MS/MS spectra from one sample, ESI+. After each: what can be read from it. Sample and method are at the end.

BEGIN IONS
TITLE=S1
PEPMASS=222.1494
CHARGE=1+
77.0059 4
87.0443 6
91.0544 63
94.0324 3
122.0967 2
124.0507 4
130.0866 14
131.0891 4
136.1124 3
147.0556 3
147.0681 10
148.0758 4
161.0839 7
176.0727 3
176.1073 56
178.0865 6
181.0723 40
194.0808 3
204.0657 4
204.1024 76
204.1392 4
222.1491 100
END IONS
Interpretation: Ion formula C13H20NO2+; adduct and structure open. Estimated probability 1.00. It comes off at 2.6 min.
Annotated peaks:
- 87.0443: C4H7O2+ loss of C9H13N
- 91.0544: C7H7+ loss of C6H13NO2
- 130.0866: C6H12NO2+ loss of C7H8
- 136.1124: C9H14N+ loss of C4H6O2
- 147.0681: C9H9NO+•
- 148.0758: C9H10NO+ loss of C4H10O
- 176.1073: C11H14NO+ loss of C2H6O
- 178.0865: C10H12NO2+ loss of C3H8
- 204.1392: C13H18NO+ loss of H2O
- 222.1491: C13H20NO2+ precursor

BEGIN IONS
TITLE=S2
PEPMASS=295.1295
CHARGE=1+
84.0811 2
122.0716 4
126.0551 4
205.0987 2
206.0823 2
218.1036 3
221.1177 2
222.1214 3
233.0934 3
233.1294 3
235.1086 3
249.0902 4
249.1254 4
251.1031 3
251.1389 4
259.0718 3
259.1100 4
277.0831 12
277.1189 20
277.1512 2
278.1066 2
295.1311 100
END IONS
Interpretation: Precursor loses H2O to 277.1189, CO2 to 251.1389, C2H4O2 to 235.1086. Fragments with one fitting formula: 126.0551 C6H8NO2+, 122.0716 C6H8N3+, 84.0811 C5H10N+. No confident formula. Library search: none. It comes off at 1.1 min.

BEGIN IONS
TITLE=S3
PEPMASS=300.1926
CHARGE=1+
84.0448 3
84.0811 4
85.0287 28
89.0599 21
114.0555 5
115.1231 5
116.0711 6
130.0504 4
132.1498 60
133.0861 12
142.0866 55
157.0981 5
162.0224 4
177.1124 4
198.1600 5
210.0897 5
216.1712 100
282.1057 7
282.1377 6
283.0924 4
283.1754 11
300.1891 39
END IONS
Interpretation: Fragments with one fitting formula: 142.0866 C7H12NO2+, 133.0861 C6H13O3+, 132.1498 C6H18N3+, 116.0711 C5H10NO2+, 115.1231 C6H15N2+, 114.0555 C5H8NO2+, 89.0599 C4H9O2+, 85.0287 C4H5O2+. Commonly read as 89.0599 (polyethylene glycol unit), though other structures fit. Tentative formulas, best first: C14H26N3O4+, score 0.08. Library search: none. It comes off at 1.0 min.

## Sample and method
Source given for the study: environmental samples
Acquired on: Q Exactive
Preparation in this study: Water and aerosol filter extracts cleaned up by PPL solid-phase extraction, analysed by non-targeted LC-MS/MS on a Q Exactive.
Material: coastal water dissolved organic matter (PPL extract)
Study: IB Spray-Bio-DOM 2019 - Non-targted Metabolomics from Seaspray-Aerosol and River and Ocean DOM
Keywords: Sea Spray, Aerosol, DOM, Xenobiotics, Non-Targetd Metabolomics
